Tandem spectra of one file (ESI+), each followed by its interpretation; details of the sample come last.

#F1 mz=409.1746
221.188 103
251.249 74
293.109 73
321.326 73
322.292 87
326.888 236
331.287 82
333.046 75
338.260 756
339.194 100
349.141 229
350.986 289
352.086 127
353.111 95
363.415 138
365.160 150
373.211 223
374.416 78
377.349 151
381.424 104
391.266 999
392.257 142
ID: Ion formula probably C23H25N2O5+. This scan alone may not settle the call. tR 279 s.

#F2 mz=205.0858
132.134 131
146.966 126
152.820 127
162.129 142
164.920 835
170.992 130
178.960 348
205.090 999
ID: Likely inorganic or metal-containing ion. This scan alone may not settle the call. Confidence 0.78. tR 286 s.

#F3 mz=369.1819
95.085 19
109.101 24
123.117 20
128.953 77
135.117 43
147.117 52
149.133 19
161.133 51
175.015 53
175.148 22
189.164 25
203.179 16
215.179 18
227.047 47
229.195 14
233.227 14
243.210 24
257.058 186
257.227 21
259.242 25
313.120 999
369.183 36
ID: Ion formula probably C21H25N2O4+. This scan alone may not settle the call. tR 295 s.

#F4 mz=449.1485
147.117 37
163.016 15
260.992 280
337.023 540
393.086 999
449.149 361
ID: Precursor loses C4H8 to 393.086. Candidate ion formulas, none certain: C19H31O8P2+ (score 0.31, explains 100%). tR 304 s.

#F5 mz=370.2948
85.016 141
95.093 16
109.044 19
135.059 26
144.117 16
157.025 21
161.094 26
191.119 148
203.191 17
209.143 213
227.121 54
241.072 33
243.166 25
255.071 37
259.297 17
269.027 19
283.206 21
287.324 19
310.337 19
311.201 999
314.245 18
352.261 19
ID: Ion formula probably C21H40NO4+. Some main peaks are unassigned, so the spectrum may be mixed. tR 307 s.

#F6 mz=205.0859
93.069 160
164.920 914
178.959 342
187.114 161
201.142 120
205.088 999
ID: Likely inorganic or metal-containing ion. This scan alone may not settle the call. Confidence 0.78. tR 307 s.

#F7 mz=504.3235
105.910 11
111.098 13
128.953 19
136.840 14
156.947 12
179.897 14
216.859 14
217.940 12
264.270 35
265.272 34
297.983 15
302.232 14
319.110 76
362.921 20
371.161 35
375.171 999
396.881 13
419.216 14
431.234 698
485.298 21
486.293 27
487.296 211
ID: Ion formula probably C29H47NO4P+. Confidence 0.59. tR 317 s.
Annotated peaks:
487.296 C29H44O4P+ (NH3 lost)
431.234 C25H36O4P+ (C4H11N lost)
375.171 C21H28O4P+
319.110 C17H20O4P+
Chance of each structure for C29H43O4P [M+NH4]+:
CC(C)(C)c1cc2c(c(C(C)(C)C)c1)OP(=O)(O)Oc1c(cc(C(C)(C)C)cc1C(C)(C)C)C2, p=0.47
other, p=0.53

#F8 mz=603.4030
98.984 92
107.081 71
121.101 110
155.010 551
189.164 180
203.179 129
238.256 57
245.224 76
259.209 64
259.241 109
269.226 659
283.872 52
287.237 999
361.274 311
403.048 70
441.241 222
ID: Low-mass fragments fit 121.101 C9H13+, 107.081 C3H11N2O2+. tR 320 s.

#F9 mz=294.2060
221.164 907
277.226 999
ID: The ion is C17H28NO3+. This scan alone may not settle the call. Some main peaks are unassigned, so the spectrum may be mixed. tR 322 s.

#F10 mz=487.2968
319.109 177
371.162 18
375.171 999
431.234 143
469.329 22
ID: [M+H]+ of C29H43O4P; best candidate, uncertain: CC(C)(C)c1cc2c(c(C(C)(C)C)c1)OP(=O)(O)Oc1c(cc(C(C)(C)C)cc1C(C)(C)C)C2. Class: Organic phosphoric acids and derivatives. Confidence 0.52. tR 325 s.
Annotated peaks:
431.234 C25H36O4P+ (C4H8 lost)
375.171 C21H28O4P+
319.109 C17H20O4P+
Chance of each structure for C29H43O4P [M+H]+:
CC(C)(C)c1cc2c(c(C(C)(C)C)c1)OP(=O)(O)Oc1c(cc(C(C)(C)C)cc1C(C)(C)C)C2, p=0.52
CC(C)(C)c1ccc2c(C(C)(C)C)c1Cc1c(C(C)(C)C)ccc(c1C(C)(C)C)OP(=O)(O)O2, p=0.04
COP1(=O)Oc2c(cc(C(C)(C)C)cc2C(C)(C)C)-c2cc(C(C)(C)C)cc(C(C)(C)C)c2O1, p=0.04
CC(C)(C)c1cc2c(c(C(C)(C)C)c1)Cc1c(cc(C(C)(C)C)cc1C(C)(C)C)OP(=O)(O)O2, p=0.04
other, p=0.36

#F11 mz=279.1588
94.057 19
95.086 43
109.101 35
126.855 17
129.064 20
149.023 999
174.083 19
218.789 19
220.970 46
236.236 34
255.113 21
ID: Ion C16H23O4+, likely [M+H]+ of C16H22O4; structure open. Class: Benzene and substituted derivatives. Confidence 0.89. tR 330 s.
Annotated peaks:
149.023 C8H5O3+
95.086 C7H11+
Chance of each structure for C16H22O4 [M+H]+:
Dibutyl phthalate, CCCCOC(=O)c1ccccc1C(=O)OCCCC, p=0.30
Diisobutyl phthalate, CC(C)COC(=O)c1ccccc1C(=O)OCC(C)C, p=0.08
MEHP, CCCCC(CC)COC(=O)c1ccccc1C(=O)O, p=0.05
Octyl hydrogen phthalate, CCCCCCCCOC(=O)c1ccccc1C(=O)O, p=0.05
other, p=0.52

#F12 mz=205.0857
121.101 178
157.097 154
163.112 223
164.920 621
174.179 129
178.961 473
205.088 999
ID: Likely inorganic or metal-containing ion. This scan alone may not settle the call. Confidence 0.78. tR 345 s.

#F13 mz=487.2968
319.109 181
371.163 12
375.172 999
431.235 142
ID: [M+H]+ of C29H43O4P; best candidate, uncertain: CC(C)(C)c1cc2c(c(C(C)(C)C)c1)OP(=O)(O)Oc1c(cc(C(C)(C)C)cc1C(C)(C)C)C2. Confidence 0.53. tR 353 s.
Annotated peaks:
431.235 C25H36O4P+ (C4H8 lost)
375.172 C21H28O4P+
319.109 C17H20O4P+
Chance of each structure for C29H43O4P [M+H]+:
CC(C)(C)c1cc2c(c(C(C)(C)C)c1)OP(=O)(O)Oc1c(cc(C(C)(C)C)cc1C(C)(C)C)C2, p=0.53
CC(C)(C)c1ccc2c(C(C)(C)C)c1Cc1c(C(C)(C)C)ccc(c1C(C)(C)C)OP(=O)(O)O2, p=0.04
COP1(=O)Oc2c(cc(C(C)(C)C)cc2C(C)(C)C)-c2cc(C(C)(C)C)cc(C(C)(C)C)c2O1, p=0.04
CC(C)(C)c1cc2c(c(C(C)(C)C)c1)Cc1c(cc(C(C)(C)C)cc1C(C)(C)C)OP(=O)(O)O2, p=0.04
other, p=0.35

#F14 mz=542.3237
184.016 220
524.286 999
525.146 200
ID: Ion formula probably C28H49NO7P+. This scan alone may not settle the call. tR 365 s.

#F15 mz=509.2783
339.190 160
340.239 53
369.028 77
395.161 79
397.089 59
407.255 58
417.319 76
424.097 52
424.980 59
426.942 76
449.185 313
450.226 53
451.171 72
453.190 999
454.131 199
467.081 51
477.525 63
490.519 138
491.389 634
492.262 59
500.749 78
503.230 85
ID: Ion formula probably C29H43NaO4P+. This ion alone may not settle the call. tR 376 s.

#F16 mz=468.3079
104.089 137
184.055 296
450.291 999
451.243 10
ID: Ion formula probably C22H47NO7P+. This scan alone may not settle the call. tR 376 s.

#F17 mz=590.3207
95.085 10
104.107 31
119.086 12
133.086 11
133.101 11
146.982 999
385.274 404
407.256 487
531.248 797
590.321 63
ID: Probably LPC 22:6, C30H50NO7P, as [M+Na]+. Confidence 0.76. tR 386 s.
Annotated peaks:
590.321 C30H50NNaO7P+ precursor
531.248 C27H41NaO7P+ (C3H9N lost)
385.274 C25H37O3+
146.982 C2H5NaO4P+

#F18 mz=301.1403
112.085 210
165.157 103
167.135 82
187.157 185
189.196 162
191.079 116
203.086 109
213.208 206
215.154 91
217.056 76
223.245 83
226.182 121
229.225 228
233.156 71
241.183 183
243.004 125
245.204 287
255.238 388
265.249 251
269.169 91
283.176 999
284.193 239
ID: The ion is C16H22NaO4+. This ion alone may not settle the call. Some main peaks are unassigned, so the spectrum may be mixed. tR 389 s.

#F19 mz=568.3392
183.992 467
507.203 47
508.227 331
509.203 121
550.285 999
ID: The ion is C30H51NO7P+. This scan alone may not settle the call. Some main peaks are unassigned, so the spectrum may be mixed. tR 393 s.

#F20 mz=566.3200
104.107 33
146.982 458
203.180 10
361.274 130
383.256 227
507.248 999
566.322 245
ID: Probably LPC 20:4, C28H50NO7P, as [M+Na]+. Confidence 0.85. tR 395 s.
Annotated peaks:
566.322 C28H50NNaO7P+ precursor
507.248 C25H41NaO7P+ (C3H9N lost)
361.274 C23H37O3+
146.982 C2H5NaO4P+

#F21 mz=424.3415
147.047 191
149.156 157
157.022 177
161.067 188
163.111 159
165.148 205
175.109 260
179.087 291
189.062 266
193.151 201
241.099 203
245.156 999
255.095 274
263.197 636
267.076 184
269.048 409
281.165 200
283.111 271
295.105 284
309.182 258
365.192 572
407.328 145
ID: Ion formula probably C25H46NO4+. tR 400 s.

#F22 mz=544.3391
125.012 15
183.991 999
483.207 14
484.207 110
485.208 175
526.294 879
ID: The ion is C28H51NO7P+. This scan alone may not settle the call. Some main peaks are unassigned, so the spectrum may be mixed. tR 402 s.

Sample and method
Sample origin: Homo sapiens
MS platform: LTQ Velos ETD
Study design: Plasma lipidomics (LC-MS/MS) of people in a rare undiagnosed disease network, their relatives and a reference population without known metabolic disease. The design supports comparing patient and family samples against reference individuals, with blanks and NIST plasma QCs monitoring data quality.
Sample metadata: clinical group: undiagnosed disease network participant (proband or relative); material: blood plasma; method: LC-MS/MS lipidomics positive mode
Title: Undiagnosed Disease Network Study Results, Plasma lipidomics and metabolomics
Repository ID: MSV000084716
